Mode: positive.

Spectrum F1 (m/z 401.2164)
(401.2154 66) <precursor>
(383.2050 11) <C20H31O7+ (H2O lost)>
(228.1307 5)
(227.1273 32) <C12H19O4+>
(213.1118 27) <C11H17O4+>
(190.1151 6)
(189.1119 53) <C9H17O4+>
(176.0997 6)
(175.0963 58) <C8H15O4+>
(171.1013 11) <C9H15O3+>
(157.0857 23) <C8H13O3+>
(153.0908 7) <C9H13O2+>
(143.1064 5) <C8H15O2+>
(139.0752 9) <C8H11O2+>
(135.0804 8) <C9H11O+>
(129.0910 10) <C7H13O2+>
(126.0994 7)
(125.0961 74) <C8H13O+>
(111.0806 50) <C7H11O+>
(107.0858 18) <C8H11+>
(98.1047 6)
(97.1015 69) <C7H13+>
(95.0859 5) <C7H11+>
(93.0703 8) <C7H9+>
(84.0893 7)
(83.0860 100) <C6H11+>
(81.0704 7) <C6H9+>
(79.0547 8) <C6H7+>
Best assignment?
Ion formula probably C20H33O8+. Retention 3.7 min.

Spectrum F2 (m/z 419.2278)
(402.2197 18)
(401.2163 61) <C20H33O8+ (H2O lost)>
(383.2060 25) <C20H31O7+ (2 H2O lost)>
(246.1413 16)
(245.1379 100) <C12H21O5+>
(232.1257 13)
(231.1223 86) <C11H19O5+>
(228.1309 16)
(227.1273 98) <C12H19O4+>
(214.1149 11)
(213.1118 82) <C11H17O4+>
(190.1152 10)
(189.1118 82) <C9H17O4+>
(176.0997 8)
(175.0963 77) <C8H15O4+>
(171.1011 14) <C9H15O3+>
(157.0857 28) <C8H13O3+>
(153.0905 9) <C9H13O2+>
(139.0751 9) <C8H11O2+>
(135.0804 9) <C9H11O+>
(129.0910 9) <C7H13O2+>
(125.0961 75) <C8H13O+>
(111.0806 42) <C7H11O+>
(107.0857 16) <C8H11+>
(97.1015 44) <C7H13+>
(93.0702 10) <C7H9+>
(83.0860 65) <C6H11+>
(81.0703 7) <C6H9+>
What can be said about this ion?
Ion formula probably C20H35O9+. Retention 3.8 min.

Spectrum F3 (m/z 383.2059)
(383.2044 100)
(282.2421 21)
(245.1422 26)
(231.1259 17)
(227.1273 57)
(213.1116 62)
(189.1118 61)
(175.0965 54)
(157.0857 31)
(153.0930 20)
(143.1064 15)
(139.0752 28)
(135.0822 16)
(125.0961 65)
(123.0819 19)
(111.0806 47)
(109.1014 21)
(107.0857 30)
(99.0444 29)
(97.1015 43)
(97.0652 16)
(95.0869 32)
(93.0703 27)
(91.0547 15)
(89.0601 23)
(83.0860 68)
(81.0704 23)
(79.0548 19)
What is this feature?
Formula candidates: C20H31O7+, score 0.72. Assuming C20H31O7+: fragments: 227.1273 C12H19O4+, 213.1116 C11H17O4+, 189.1118 C9H17O4+, 175.0965 C8H15O4+, 157.0857 C8H13O3+, 143.1064 C8H15O2+, 139.0752 C8H11O2+, 125.0961 C8H13O+, 111.0806 C7H11O+, 109.1014 C8H13+, 107.0857 C8H11+, 99.0444 C5H7O2+, 97.1015 C7H13+, 97.0652 C6H9O+, 93.0703 C7H9+, 91.0547 C7H7+, 89.0601 C4H9O2+, 83.0860 C6H11+, 81.0704 C6H9+, 79.0548 C6H7+. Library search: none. Retention 3.8 min.

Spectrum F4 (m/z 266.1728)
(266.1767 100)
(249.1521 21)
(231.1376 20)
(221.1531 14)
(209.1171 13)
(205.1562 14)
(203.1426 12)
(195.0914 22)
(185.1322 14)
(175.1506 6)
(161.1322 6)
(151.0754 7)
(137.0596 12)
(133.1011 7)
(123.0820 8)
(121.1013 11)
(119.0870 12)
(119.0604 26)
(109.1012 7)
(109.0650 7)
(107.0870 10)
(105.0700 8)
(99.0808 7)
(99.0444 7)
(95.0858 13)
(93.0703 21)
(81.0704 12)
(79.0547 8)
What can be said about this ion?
Fragments with one fitting formula: 109.1012 C8H13+, 99.0808 C6H11O+, 99.0444 C5H7O2+, 95.0858 C7H11+, 81.0704 C6H9+. Formula: undetermined. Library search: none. Retention 3.8 min.

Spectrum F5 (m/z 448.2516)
(433.2075 7)
(414.2198 19)
(413.2161 60) <C21H33O8+ (H2O + NH3 lost)>
(245.1378 47) <C12H21O5+>
(243.1221 35) <C12H19O5+>
(228.1310 16)
(227.1273 100) <C12H19O4+>
(189.1118 36) <C9H17O4+>
(187.0962 20) <C9H15O4+>
(171.1036 6)
(169.0859 10) <C9H13O3+>
(155.0701 8) <C8H11O3+>
(153.0929 7)
(151.0752 15) <C9H11O2+>
(141.0926 12)
(135.0802 8) <C9H11O+>
(133.0859 11)
(125.0961 35) <C8H13O+>
(123.0805 50) <C8H11O+>
(107.0857 11) <C8H11+>
(105.0703 7) <C8H9+>
(99.0445 7) <C5H7O2+>
(97.1015 18) <C7H13+>
(95.0859 16) <C7H11+>
(91.0546 8) <C7H7+>
(89.0601 18) <C4H9O2+>
(81.0704 16) <C6H9+>
(79.0555 8)
Annotation?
Ion formula probably C21H38NO9+. Retention 3.8 min.

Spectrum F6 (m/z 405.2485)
(388.2404 15)
(387.2368 52) <C20H35O7+ (H2O lost)>
(371.2048 8) <C19H31O7+ (CH6O lost)>
(370.2300 5)
(369.2263 19) <C20H33O6+ (2 H2O lost)>
(246.1412 11)
(245.1378 74) <C12H21O5+>
(228.1307 6)
(227.1272 40) <C12H19O4+>
(218.1462 11)
(217.1430 76) <C11H21O4+>
(213.1115 5) <C11H17O4+>
(199.1323 5) <C11H19O3+>
(190.1150 11)
(189.1117 90) <C9H17O4+>
(171.1012 20) <C9H15O3+>
(153.0907 11) <C9H13O2+>
(143.1064 13) <C8H15O2+>
(135.0803 7) <C9H11O+>
(126.0993 9)
(125.0960 100) <C8H13O+>
(107.0857 26) <C8H11+>
(98.1047 6)
(97.1014 75) <C7H13+>
(95.0858 4) <C7H11+>
(83.0859 20) <C6H11+>
(81.0703 12) <C6H9+>
(79.0547 13) <C6H7+>
What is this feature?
Ion formula probably C20H37O8+. Retention 3.8 min.

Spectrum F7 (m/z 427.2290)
(427.2295 100) <precursor>
(268.1233 1)
(267.1198 8) <C12H20NaO5+>
(245.1414 1)
(239.1249 5) <C11H20NaO4+>
(217.1431 6) <C11H21O4+>
(212.0971 2)
(211.0938 18) <C9H16NaO4+>
(197.1562 1)
(189.1119 2) <C9H17O4+>
(183.0990 2) <C8H16NaO3+>
(143.1066 1) <C8H15O2+>
(133.1010 1)
(133.0859 2)
(125.0961 5) <C8H13O+>
(123.0807 1) <C8H11O+>
(123.0442 1) <C7H7O2+>
(109.1014 1) <C8H13+>
(109.0662 1)
(107.0857 3) <C8H11+>
(99.0444 1) <C5H7O2+>
(97.1015 4) <C7H13+>
(93.0702 1) <C7H9+>
(91.0546 1) <C7H7+>
(89.0601 3) <C4H9O2+>
(83.0861 2) <C6H11+>
(81.0704 1) <C6H9+>
(79.0547 1) <C6H7+>
Annotation?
Ion formula probably C20H36NaO8+. Retention 3.8 min.

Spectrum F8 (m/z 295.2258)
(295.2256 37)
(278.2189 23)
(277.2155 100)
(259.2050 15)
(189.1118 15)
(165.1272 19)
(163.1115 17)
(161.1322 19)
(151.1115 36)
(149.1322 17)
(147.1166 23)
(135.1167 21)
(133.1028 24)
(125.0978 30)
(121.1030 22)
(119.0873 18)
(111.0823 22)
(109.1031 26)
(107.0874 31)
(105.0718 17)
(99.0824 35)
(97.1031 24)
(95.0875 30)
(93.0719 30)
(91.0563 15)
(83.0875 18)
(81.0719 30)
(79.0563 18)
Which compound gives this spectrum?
Likely formula C18H30O3 ([M+H]+, ion C18H31O3+). Much of the strong signal is not assigned to this ion. Retention 3.8 min.

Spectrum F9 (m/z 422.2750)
(388.2406 22)
(387.2372 82) <C20H35O7+ (H2O + NH3 lost)>
(370.2302 7)
(369.2264 24) <C20H33O6+ (2 H2O + NH3 lost)>
(246.1412 16)
(245.1379 93) <C12H21O5+>
(228.1307 6)
(227.1274 39) <C12H19O4+>
(218.1464 15)
(217.1431 100) <C11H21O4+>
(199.1321 5) <C11H19O3+>
(190.1152 11)
(189.1118 85) <C9H17O4+>
(171.1013 12) <C9H15O3+>
(153.0908 11) <C9H13O2+>
(143.1064 15) <C8H15O2+>
(135.0803 7) <C9H11O+>
(126.0993 9)
(125.0961 90) <C8H13O+>
(111.0807 4)
(107.0857 21) <C8H11+>
(98.1049 5)
(97.1015 57) <C7H13+>
(93.0701 3)
(89.0601 4) <C4H9O2+>
(83.0859 16) <C6H11+>
(81.0703 9) <C6H9+>
(79.0547 10) <C6H7+>
Best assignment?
Ion formula probably C20H40NO8+. Retention 3.8 min.

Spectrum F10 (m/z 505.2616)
(470.2444 10)
(469.2428 30) <C24H37O9+ (2 H2O lost)>
(317.1587 15) <C15H25O7+>
(299.1484 27) <C15H23O6+>
(245.1420 8)
(227.1272 14) <C12H19O4+>
(190.1155 10)
(189.1118 66) <C9H17O4+>
(177.1142 8)
(171.1035 13)
(153.0930 10)
(135.0804 9) <C9H11O+>
(133.0858 24)
(129.0545 15) <C6H9O3+>
(126.0995 7)
(125.0961 62) <C8H13O+>
(112.0489 8)
(111.0442 100) <C6H7O2+>
(107.0857 15) <C8H11+>
(102.0679 12)
(97.1015 42) <C7H13+>
(89.0601 44) <C4H9O2+>
(87.0445 11) <C4H7O2+>
(83.0860 14) <C6H11+>
(83.0496 17) <C5H7O+>
(81.0704 8) <C6H9+>
(81.0340 10) <C5H5O+>
(80.0557 10)
What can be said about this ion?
Ion formula probably C24H41O11+. This ion alone may not settle the call. Retention 3.8 min.

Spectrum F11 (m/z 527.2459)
(527.2457 100) <precursor>
(447.3465 3)
(301.1069 3)
(177.1121 8) <C8H17O4+>
(167.0724 3)
(149.0960 3) <C10H13O+>
(141.1272 5) <C9H17O+>
(135.0821 3)
(133.0858 24)
(125.0976 4)
(124.0807 4)
(123.0805 4) <C8H11O+>
(117.0912 6) <C6H13O2+>
(109.1015 3) <C8H13+>
(109.0650 3) <C7H9O+>
(107.0858 5) <C8H11+>
(103.0393 9) <C4H7O3+>
(102.0679 9)
(101.0602 4) <C5H9O2+>
(99.0444 6) <C5H7O2+>
(95.0860 4) <C7H11+>
(93.0703 3) <C7H9+>
(89.0601 46) <C4H9O2+>
(87.0445 13) <C4H7O2+>
(83.0860 4) <C6H11+>
(83.0504 3)
(81.0704 6) <C6H9+>
(80.0549 9)
Identity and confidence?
Ion formula probably C24H40NaO11+. Retention 3.8 min.

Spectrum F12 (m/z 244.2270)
(244.2268 100) <precursor>
(228.2319 6)
(227.2241 1)
(226.2161 4) <C14H28NO+ (H2O lost)>
(226.1824 1)
(189.1121 1)
(183.1744 1) <C12H23O+ (C2H7NO lost)>
(142.1588 2) <C9H20N+>
(128.1434 1) <C8H18N+>
(125.0962 1) <C8H13O+>
(109.1014 1) <C8H13+>
(97.1015 2) <C7H13+>
(95.0859 1) <C7H11+>
(85.0653 1) <C5H9O+>
(84.0812 1) <C5H10N+>
(83.0860 1) <C6H11+>
(81.0704 1) <C6H9+>
What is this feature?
The ion is C14H30NO2+. Retention 3.8 min.

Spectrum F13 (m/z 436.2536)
(402.2199 31)
(401.2165 100) <C20H33O8+ (H2O + NH3 lost)>
(384.2094 7)
(383.2058 27) <C20H31O7+ (2 H2O + NH3 lost)>
(246.1414 6)
(245.1378 34) <C12H21O5+>
(231.1223 34) <C11H19O5+>
(228.1307 14)
(227.1274 91) <C12H19O4+>
(214.1152 11)
(213.1118 75) <C11H17O4+>
(189.1118 39) <C9H17O4+>
(175.0963 35) <C8H15O4+>
(171.1016 7) <C9H15O3+>
(157.0858 15) <C8H13O3+>
(139.0754 5) <C8H11O2+>
(135.0808 5) <C9H11O+>
(133.0857 5)
(125.0961 34) <C8H13O+>
(111.0807 21) <C7H11O+>
(109.1014 5) <C8H13+>
(107.0871 8)
(97.1029 19)
(95.0872 6)
(93.0716 6)
(89.0614 7)
(83.0873 25)
(81.0717 5)
Which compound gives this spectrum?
Ion formula probably C20H38NO9+. Retention 3.9 min.

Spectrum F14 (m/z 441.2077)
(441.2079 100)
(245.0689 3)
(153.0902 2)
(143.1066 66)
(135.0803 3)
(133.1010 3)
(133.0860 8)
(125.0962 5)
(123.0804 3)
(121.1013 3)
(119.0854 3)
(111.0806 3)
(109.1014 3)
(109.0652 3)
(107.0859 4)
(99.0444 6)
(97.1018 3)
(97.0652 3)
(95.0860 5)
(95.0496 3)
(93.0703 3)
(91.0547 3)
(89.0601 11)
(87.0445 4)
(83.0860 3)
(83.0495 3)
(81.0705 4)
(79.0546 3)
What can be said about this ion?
Fragments with one fitting formula: 125.0962 C8H13O+, 107.0859 C8H11+, 99.0444 C5H7O2+, 95.0860 C7H11+, 89.0601 C4H9O2+, 87.0445 C4H7O2+, 81.0705 C6H9+. Formula candidates: C17H33N2O11+, score 0.31. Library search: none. Retention 3.9 min.

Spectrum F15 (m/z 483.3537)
(447.3452 12)
(233.1747 8) <C12H25O4+>
(177.1127 5) <C8H17O4+>
(175.1328 34) <C9H19O3+>
(165.0927 4)
(133.0860 16)
(125.0961 7) <C8H13O+>
(123.1172 5) <C9H15+>
(123.0436 14) <C7H7O2+>
(118.0945 8)
(117.0912 100) <C6H13O2+>
(115.0768 11)
(111.0819 4)
(109.1018 5) <C8H13+>
(109.0663 6)
(107.0870 5)
(101.0975 4)
(99.0809 6) <C6H11O+>
(99.0445 10) <C5H7O2+>
(97.1025 4)
(97.0662 4)
(95.0860 7) <C7H11+>
(95.0505 4)
(93.0712 4)
(89.0602 28) <C4H9O2+>
(87.0445 8) <C4H7O2+>
(83.0860 8) <C6H11+>
(81.0705 8) <C6H9+>
What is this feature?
[M+H]+ of C24H50O9; best candidate, uncertain: PPG (8), CC(O)COC(C)COC(C)COC(C)COC(C)COC(C)COC(C)COC(C)CO. This scan alone may not settle the call. Retention 3.9 min.
Ranked candidates for C24H50O9 [M+H]+: PPG (8), CC(O)COC(C)COC(C)COC(C)COC(C)COC(C)COC(C)COC(C)CO 55% | OCCCOCCCOCCCOCCCOCCCOCCCOCCCOCCCO 3% | not listed 42%

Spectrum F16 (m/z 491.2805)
(491.2813 100) <precursor>
(457.2402 6)
(335.1888 6)
(246.2415 5)
(245.2341 10)
(244.2265 8)
(227.1313 8)
(175.1144 5)
(167.1068 5) <C10H15O2+>
(165.0909 8) <C10H13O2+>
(149.0961 4) <C10H13O+>
(133.0859 7)
(125.0961 11) <C8H13O+>
(123.0805 5) <C8H11O+>
(121.1013 4) <C9H13+>
(119.0858 5) <C9H11+>
(117.0717 4)
(109.1015 4) <C8H13+>
(109.0652 6) <C7H9O+>
(107.0857 8) <C8H11+>
(99.0444 4) <C5H7O2+>
(95.0860 7) <C7H11+>
(95.0495 5) <C6H7O+>
(91.0547 4) <C7H7+>
(89.0602 17) <C4H9O2+>
(87.0445 5) <C4H7O2+>
(83.0861 4) <C6H11+>
(81.0704 5) <C6H9+>
What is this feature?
Likely formula C22H44O10 ([M+Na]+, ion C22H44NaO10+). This ion alone may not settle the call. Retention 3.9 min.

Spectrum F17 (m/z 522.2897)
(487.2549 20) <C24H39O10+ (H2O + NH3 lost)>
(470.2481 14)
(469.2428 45) <C24H37O9+ (2 H2O + NH3 lost)>
(317.1664 8)
(299.1485 33) <C15H23O6+>
(245.2298 9)
(245.1383 8) <C12H21O5+>
(244.2268 100) <C14H30NO2+>
(189.1120 52) <C9H17O4+>
(177.1122 11) <C8H17O4+>
(171.1020 10) <C9H15O3+>
(153.0913 11) <C9H13O2+>
(137.0599 10) <C8H9O2+>
(135.0821 9)
(133.0860 33)
(125.0962 45) <C8H13O+>
(111.0443 73) <C6H7O2+>
(109.1015 10) <C8H13+>
(107.0870 13)
(102.0680 9)
(97.1015 24) <C7H13+>
(95.0869 8)
(93.0703 9) <C7H9+>
(89.0602 57) <C4H9O2+>
(87.0446 14) <C4H7O2+>
(83.0862 10) <C6H11+>
(83.0497 10) <C5H7O+>
(81.0706 10) <C6H9+>
Annotation?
Ion formula probably C24H44NO11+. Retention 3.9 min.

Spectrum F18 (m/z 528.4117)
(483.3512 5) <C24H51O9+ (C2H7N lost)>
(447.3461 4)
(286.2373 6) <C16H32NO3+>
(233.1747 6) <C12H25O4+>
(177.1125 5) <C8H17O4+>
(175.1328 19) <C9H19O3+>
(153.0909 3)
(143.1066 100) <C8H15O2+>
(137.0974 3)
(133.0859 20)
(125.0961 6) <C8H13O+>
(123.0820 4)
(119.0860 3)
(118.0943 4)
(117.0912 41) <C6H13O2+>
(115.0756 5) <C6H11O2+>
(109.0652 3)
(107.0857 4)
(103.0757 3)
(102.0682 4)
(99.0809 4) <C6H11O+>
(99.0444 6) <C5H7O2+>
(97.0653 4)
(95.0860 3)
(93.0703 4) <C7H9+>
(89.0602 31) <C4H9O2+>
(87.0445 7) <C4H7O2+>
(81.0704 4)
Identity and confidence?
Likely formula C26H54O9 ([M+NH4]+, ion C26H58NO9+). This scan alone may not settle the call. Retention 3.9 min.

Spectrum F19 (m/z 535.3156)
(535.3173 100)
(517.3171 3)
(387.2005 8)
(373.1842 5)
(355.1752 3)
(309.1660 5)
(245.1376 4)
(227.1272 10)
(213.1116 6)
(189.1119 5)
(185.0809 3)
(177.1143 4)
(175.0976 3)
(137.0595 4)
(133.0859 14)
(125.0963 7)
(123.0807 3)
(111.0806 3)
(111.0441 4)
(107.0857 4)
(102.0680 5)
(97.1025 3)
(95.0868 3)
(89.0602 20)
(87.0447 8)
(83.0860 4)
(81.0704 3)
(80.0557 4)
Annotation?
Fragments with one fitting formula: 125.0963 C8H13O+, 123.0807 C8H11O+, 111.0806 C7H11O+, 111.0441 C6H7O2+, 107.0857 C8H11+, 89.0602 C4H9O2+, 87.0447 C4H7O2+, 83.0860 C6H11+, 81.0704 C6H9+. Formula: undetermined. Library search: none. Retention 3.9 min.

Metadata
Source given for the study: environmental samples
Instrument: Q Exactive
Setting: roommates apartment
Material: surface swab
Extract: 50% ethanol swab
Data set: MS Human Habitat Group 4
